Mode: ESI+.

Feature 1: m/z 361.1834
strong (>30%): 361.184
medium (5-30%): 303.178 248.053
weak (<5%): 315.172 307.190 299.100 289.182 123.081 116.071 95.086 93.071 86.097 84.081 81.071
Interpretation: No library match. Formula: undetermined. Fragments with one fitting formula: 123.081 C8H11O+, 116.071 C5H10NO2+, 95.086 C7H11+, 93.071 C7H9+, 86.097 C5H12N+, 84.081 C5H10N+, 81.071 C6H9+. tR 4.2 min.

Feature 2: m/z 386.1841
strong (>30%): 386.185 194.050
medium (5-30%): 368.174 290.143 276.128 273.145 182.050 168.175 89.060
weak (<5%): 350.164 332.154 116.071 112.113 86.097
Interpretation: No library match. Candidate ion formulas, none certain: C17H29N3O5P+ (94% of fragment height); C18H29ClN3O4+ (88% of fragment height). Mass differences fit H2O to 368.174, 2 H2O to 350.164, 3 H2O to 332.154. Fragments with one fitting formula: 168.175 C11H22N+, 116.071 C5H10NO2+, 112.113 C7H14N+, 89.060 C4H9O2+, 86.097 C5H12N+. tR 4.2 min.

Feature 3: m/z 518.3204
strong (>30%): 133.086 [C6H13O3+] 113.060 [C6H9O2+] 89.060 [C4H9O2+]
medium (5-30%): 483.280 [C22H43O11+ (loss of H2O + NH3)] 361.139 329.113 177.113 [C8H17O4+] 175.097 [C8H15O4+] 156.077 116.071 110.072 87.045 [C4H7O2+] 86.097 84.081
Interpretation: Likely formula C22H44O12 ([M+NH4]+, ion C22H48NO12+). (p = 0.85). tR 4.2 min.
Ranked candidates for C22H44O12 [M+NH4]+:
COC(=O)CCOCCOCCOCCOCCOCCOCCOCCOCCOCCO: 0.17
O=CCOCCOCCOCCOCCOCCOCCOCCOCCOCCOCCO (in silico): 0.04
none of these: 0.79

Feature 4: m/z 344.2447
strong (>30%): 344.244 [precursor] 326.232 [C18H32NO4+ (loss of H2O)] 172.133 [C9H18NO2+ (loss of C9H16O3)] 140.107 [C8H14NO+]
medium (5-30%): 312.211 308.222 [C18H30NO3+ (loss of 2 H2O)] 160.133 [C8H18NO2+ (loss of C10H16O3)] 158.118 [C8H16NO2+ (loss of C10H18O3)] 142.123 [C8H16NO+] 116.071 [C5H10NO2+] 100.113 [C6H14N+] 95.086 [C7H11+] 86.097 [C5H12N+] 84.081 [C5H10N+]
Interpretation: Ion formula probably C18H34NO5+. (p = 0.72). tR 4.2 min.

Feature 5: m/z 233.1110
strong (>30%): 233.111 [precursor] 89.042 [C4H9S+ (loss of C9H8N2)]
medium (5-30%): 130.065 [C9H8N+ (loss of C4H9NS)]
weak (<5%): 185.107 [C12H13N2+ (loss of CH4S)] 118.065 [C8H8N+ (loss of C5H9NS)]
Interpretation: Ion formula probably C13H17N2S+. (p = 0.74). tR 4.3 min.
Ranked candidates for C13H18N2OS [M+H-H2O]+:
3-(4-aminophenyl)-N-(3-methylsulfanylpropyl)prop-2-enamide, CSCCCNC(=O)C=Cc1ccc(N)cc1: 0.15
CSCCCNC(=O)C1Cc2ccccc2N1: 0.08
none of these: 0.77

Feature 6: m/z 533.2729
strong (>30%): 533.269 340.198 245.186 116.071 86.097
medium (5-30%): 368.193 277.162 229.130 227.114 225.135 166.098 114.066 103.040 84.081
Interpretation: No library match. Formula: undetermined. Fragments with one fitting formula: 166.098 C8H12N3O+, 116.071 C5H10NO2+, 114.066 C4H8N3O+, 103.040 C4H7O3+, 86.097 C5H12N+, 84.081 C5H10N+. tR 4.3 min.

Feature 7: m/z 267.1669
strong (>30%): 267.169 [precursor]
medium (5-30%): 154.084 [C6H13NNaO2+ (loss of C6H11NO)] 139.050 120.081 [C8H10N+ (loss of C4H14NNaO3)]
weak (<5%): 249.160 231.137 226.048 191.107 145.102 [C11H13+ (loss of CH11N2NaO3)] 116.071 [C5H10NO2+ (loss of C7H14NNaO)] 109.065 [C7H9O+ (loss of C5H15N2NaO2)] 107.086 [C8H11+ (loss of C4H13N2NaO3)] 95.086 [C7H11+ (loss of C5H13N2NaO3)] 81.071 [C6H9+ (loss of C6H15N2NaO3)]
Interpretation: Tentatively Leucylleucine, CC(C)CC(N)C(=O)NC(CC(C)C)C(=O)O or a related isomer (C12H24N2O3, [M+Na]+). Class: Carboxylic acids and derivatives. (p = 0.59). tR 4.3 min.
Ranked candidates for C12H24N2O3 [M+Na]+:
Leucylleucine, CC(C)CC(N)C(=O)NC(CC(C)C)C(=O)O: 0.25
H-Ile-Leu-OH, CCC(C)C(N)C(=O)NC(CC(C)C)C(=O)O: 0.13
Isoleucylisoleucine, CCC(C)C(N)C(=O)NC(C(=O)O)C(C)CC: 0.07
H-Leu-Ile-OH, CCC(C)C(NC(=O)C(N)CC(C)C)C(=O)O: 0.03
none of these: 0.52

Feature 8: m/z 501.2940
strong (>30%): 273.144 [C12H21N2O5+] 245.149 [C11H21N2O4+] 132.066 [C5H10NO3+] 116.071 [C5H10NO2+] 86.097 [C5H12N+]
medium (5-30%): 386.228 [C18H32N3O6+ (loss of C5H9NO2)] 229.155 [C11H21N2O3+] 159.076 [C6H11N2O3+] 86.061 [C4H8NO+] 84.081 [C5H10N+]
weak (<5%): 273.102 [C18H13N2O+] 199.144 [C10H19N2O2+] 110.072 [C5H8N3+]
Interpretation: Ion formula probably C23H41N4O8+. (p = 0.73). tR 4.3 min.

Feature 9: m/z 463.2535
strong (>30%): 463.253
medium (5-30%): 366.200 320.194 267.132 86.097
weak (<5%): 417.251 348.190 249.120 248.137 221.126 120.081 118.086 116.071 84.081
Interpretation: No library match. Formula: undetermined. Fragments with one fitting formula: 120.081 C8H10N+, 118.086 C5H12NO2+, 116.071 C5H10NO2+, 86.097 C5H12N+, 84.081 C5H10N+. tR 4.3 min.

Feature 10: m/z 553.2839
strong (>30%): 360.217 [C21H30NO4+ (loss of C5H11N3O5)] 247.129 [C10H19N2O5+] 213.160 [C11H21N2O2+] 100.076 [C5H10NO+] 86.097 [C5H12N+]
medium (5-30%): 388.209 [C17H30N3O7+ (loss of C9H11NO2)] 342.203 [C16H28N3O5+] 274.140 [C11H20N3O5+] 241.155 [C12H21N2O3+] 239.103 [C11H15N2O4+] 229.118 [C10H17N2O4+] 169.134 [C9H17N2O+] 116.071 [C5H10NO2+] 84.081 [C5H10N+]
Interpretation: Ion formula probably C26H41N4O9+. (p = 0.50). tR 4.3 min.

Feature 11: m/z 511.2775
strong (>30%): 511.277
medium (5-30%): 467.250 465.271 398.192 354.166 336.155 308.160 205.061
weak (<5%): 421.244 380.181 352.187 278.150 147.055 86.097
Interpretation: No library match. Candidate ion formulas, none certain: C24H39N4O8+ (100% of fragment height). Mass differences fit CH2O2 to 465.271. Fragments with one fitting formula: 86.097 C5H12N+. tR 4.3 min.

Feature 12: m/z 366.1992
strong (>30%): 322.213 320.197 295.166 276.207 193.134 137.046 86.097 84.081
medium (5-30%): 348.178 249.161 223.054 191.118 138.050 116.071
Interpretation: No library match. Formula: undetermined. Fragments with one fitting formula: 137.046 C5H5N4O+, 116.071 C5H10NO2+, 86.097 C5H12N+, 84.081 C5H10N+. tR 4.3 min.

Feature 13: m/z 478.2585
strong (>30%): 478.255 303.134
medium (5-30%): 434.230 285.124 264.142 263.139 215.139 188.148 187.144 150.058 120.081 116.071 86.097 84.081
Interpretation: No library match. Formula: undetermined. Fragments with one fitting formula: 120.081 C8H10N+, 116.071 C5H10NO2+, 86.097 C5H12N+, 84.081 C5H10N+. tR 4.3 min.

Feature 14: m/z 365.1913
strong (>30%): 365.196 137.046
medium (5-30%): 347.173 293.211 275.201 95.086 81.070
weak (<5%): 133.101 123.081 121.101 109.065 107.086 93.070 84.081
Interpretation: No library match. Formula: undetermined. Fragments with one fitting formula: 137.046 C5H5N4O+, 95.086 C7H11+, 81.070 C6H9+. tR 4.3 min.

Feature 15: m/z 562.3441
strong (>30%): 133.086 [C6H13O3+] 89.060 [C4H9O2+] 87.045 [C4H7O2+]
medium (5-30%): 527.307 [C24H47O12+ (loss of H2O + NH3)] 177.112 [C8H17O4+] 175.097 [C8H15O4+] 131.070 [C6H11O3+] 113.060 [C6H9O2+]
weak (<5%): 221.139 219.123 [C10H19O5+] 213.124 116.071 86.097
Interpretation: Ion formula probably C24H52NO13+. (p = 0.66). tR 4.4 min.
Ranked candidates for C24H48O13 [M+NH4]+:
O=CCOCCOCCOCCOCCOCCOCCOCCOCCOCCOCCOCCO: 0.26
COC(=O)CCOCCOCCOCCOCCOCCOCCOCCOCCOCCOCCO: 0.04
none of these: 0.70

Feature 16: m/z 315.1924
strong (>30%): 271.202 [C14H27N2O3+ (loss of CO2)] 112.112 [C7H14N+] 110.097 [C7H12N+] 84.081 [C5H10N+]
medium (5-30%): 227.212 [C13H27N2O+ (loss of C2O4)] 199.108 [C9H15N2O3+ (loss of C6H12O2)] 182.154 [C11H20NO+ (loss of C4H7NO4)] 173.129 [C8H17N2O2+ (loss of C7H10O3)] 156.102 [C8H14NO2+ (loss of C7H13NO3)] 154.086 [C8H12NO2+ (loss of C7H15NO3)] 136.076 [C8H10NO+ (loss of C7H17NO4)] 130.086 [C6H12NO2+ (loss of C9H15NO3)] 127.123 [C7H15N2+ (loss of C8H12O5)] 86.097 [C5H12N+]
Interpretation: Ion formula probably C15H27N2O5+. This scan alone may not settle the call. (p = 0.72). tR 4.4 min.

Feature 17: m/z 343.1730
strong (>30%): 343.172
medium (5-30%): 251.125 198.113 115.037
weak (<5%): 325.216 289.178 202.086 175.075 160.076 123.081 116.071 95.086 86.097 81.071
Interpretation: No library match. Formula: undetermined. Fragments with one fitting formula: 123.081 C8H11O+, 116.071 C5H10NO2+, 95.086 C7H11+, 86.097 C5H12N+, 81.071 C6H9+. tR 4.4 min.

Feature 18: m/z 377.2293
strong (>30%): 323.197 [C17H27N2O4+ (loss of 3 H2O)] 200.128 [C10H18NO3+ (loss of C7H15NO4)]
medium (5-30%): 377.234 359.220 341.209 331.075 277.191 [C16H25N2O2+ (loss of CH8O5)] 257.103 210.112 190.032 182.118 [C10H16NO2+ (loss of C7H17NO5)] 166.123 [C10H16NO+] 164.107 [C10H14NO+] 86.097 [C5H12N+]
Interpretation: Likely formula C17H32N2O7 ([M+H]+, ion C17H33N2O7+). (p = 0.85). tR 4.4 min.

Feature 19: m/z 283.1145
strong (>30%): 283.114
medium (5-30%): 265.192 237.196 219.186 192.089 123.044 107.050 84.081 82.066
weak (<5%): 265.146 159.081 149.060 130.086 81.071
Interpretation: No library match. Formula: undetermined. Fragments with one fitting formula: 107.050 C7H7O+, 82.066 C5H8N+, 81.071 C6H9+. tR 4.4 min.

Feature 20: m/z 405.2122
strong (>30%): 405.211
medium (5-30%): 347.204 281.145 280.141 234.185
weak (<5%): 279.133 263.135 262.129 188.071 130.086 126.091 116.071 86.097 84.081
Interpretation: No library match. Formula: undetermined. Fragments with one fitting formula: 130.086 C6H12NO2+, 116.071 C5H10NO2+, 86.097 C5H12N+, 84.081 C5H10N+. tR 4.4 min.

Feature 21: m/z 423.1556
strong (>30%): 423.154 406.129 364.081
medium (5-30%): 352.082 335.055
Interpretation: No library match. Candidate ion formulas, none certain: C23H23N2O6+ (83% of fragment height); C18H28N2NaO6S+ (83% of fragment height). Under C23H23N2O6+: peaks explained: 406.129 C23H20NO6+, 364.081 C20H14NO6+, 352.082 C19H14NO6+, 335.055 C19H11O6+. Mass differences fit NH3 to 406.129, C3H9N to 364.081. tR 4.4 min.

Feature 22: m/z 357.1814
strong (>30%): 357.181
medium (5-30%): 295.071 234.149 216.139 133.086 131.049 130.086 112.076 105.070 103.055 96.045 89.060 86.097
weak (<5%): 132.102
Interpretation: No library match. Candidate ion formulas, none certain: C20H25N2O4+ (93% of fragment height). If right, neutral C20H24N2O4, [M+H]+. Under C20H25N2O4+: peaks explained: 234.149 C14H20NO2+, 216.139 C14H18NO+, 132.102 C6H14NO2+, 131.049 C9H7O+, 130.086 C6H12NO2+, 112.076 C6H10NO+, 105.070 C8H9+, 103.055 C8H7+, 96.045 C5H6NO+, 86.097 C5H12N+. tR 4.4 min.

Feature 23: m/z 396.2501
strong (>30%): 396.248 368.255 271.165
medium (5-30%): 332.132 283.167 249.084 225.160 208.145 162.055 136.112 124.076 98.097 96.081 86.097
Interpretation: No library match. Formula: undetermined. Mass differences fit CO to 368.255. Fragments with one fitting formula: 136.112 C9H14N+, 124.076 C7H10NO+, 98.097 C6H12N+, 96.081 C6H10N+, 86.097 C5H12N+. tR 4.4 min.

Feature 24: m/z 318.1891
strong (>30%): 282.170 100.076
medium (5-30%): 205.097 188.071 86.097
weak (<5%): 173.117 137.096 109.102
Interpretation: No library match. Formula: undetermined. Fragments with one fitting formula: 100.076 C5H10NO+, 86.097 C5H12N+. tR 4.4 min.

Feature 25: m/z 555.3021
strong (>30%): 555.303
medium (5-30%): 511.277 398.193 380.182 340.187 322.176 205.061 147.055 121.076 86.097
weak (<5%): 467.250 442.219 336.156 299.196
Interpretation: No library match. Candidate ion formulas, none certain: C26H43N4O9+ (100% of fragment height). Fragments with one fitting formula: 121.076 C7H9N2+, 86.097 C5H12N+. tR 4.4 min.

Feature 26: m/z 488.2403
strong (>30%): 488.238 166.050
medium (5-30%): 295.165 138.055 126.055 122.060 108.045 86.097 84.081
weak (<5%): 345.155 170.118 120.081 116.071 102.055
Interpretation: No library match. Formula: undetermined. Fragments with one fitting formula: 138.055 C7H8NO2+, 126.055 C6H8NO2+, 122.060 C7H8NO+, 108.045 C6H6NO+, 86.097 C5H12N+, 84.081 C5H10N+. tR 4.5 min.

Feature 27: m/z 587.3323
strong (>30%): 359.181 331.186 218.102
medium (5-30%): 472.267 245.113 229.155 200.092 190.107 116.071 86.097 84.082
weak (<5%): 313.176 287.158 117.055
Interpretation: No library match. Candidate ion formulas, none certain: C32H47N2O8+ (91% of fragment height). Fragments with one fitting formula: 116.071 C5H10NO2+, 86.097 C5H12N+, 84.082 C5H10N+. tR 4.5 min.

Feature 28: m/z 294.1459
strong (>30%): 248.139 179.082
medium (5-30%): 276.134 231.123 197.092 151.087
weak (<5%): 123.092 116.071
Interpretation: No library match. Candidate ion formulas, none certain: C14H20N3O4+ (84% of fragment height). If right, neutral C14H19N3O4, [M+H]+. Under C14H20N3O4+: assigned ions: 276.134 C14H18N3O3+, 248.139 C13H18N3O2+, 197.092 C9H13N2O3+, 179.082 C9H11N2O2+, 151.087 C8H11N2O+, 123.092 C7H11N2+. tR 4.5 min.

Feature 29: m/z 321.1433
strong (>30%): 275.139 [C15H19N2O3+ (loss of CH2O2)] 190.050 [C10H8NO3+ (loss of C6H13NO2)] 162.055 [C9H8NO2+ (loss of C7H13NO3)] 86.097 [C5H12N+]
medium (5-30%): 321.141 [precursor] 277.119 [C14H17N2O4+ (loss of C2H4O)] 207.076 [C10H11N2O3+ (loss of C6H10O2)] 164.071 [C9H10NO2+ (loss of C7H11NO3)] 146.060 [C9H8NO+ (loss of C7H13NO4)] 134.060 [C8H8NO+ (loss of C8H13NO4)] 106.066 [C7H8N+]
weak (<5%): 257.129 136.076 [C8H10NO+ (loss of C8H11NO4)] 108.081 [C7H10N+]
Interpretation: Likely formula C16H20N2O5 ([M+H]+, ion C16H21N2O5+). This scan alone may not settle the call. (p = 0.73). tR 4.5 min.

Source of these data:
Sample origin: Mus musculus
MS platform: Q Exactive
Study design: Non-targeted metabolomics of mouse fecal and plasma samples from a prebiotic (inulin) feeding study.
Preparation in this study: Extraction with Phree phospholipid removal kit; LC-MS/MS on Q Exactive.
Treatment: inulin prebiotic
Extract: Phree phospholipid removal kit
Material: feces
Study: Plasma and Fecal Samples
Keywords: metabolomics, plasma
MassIVE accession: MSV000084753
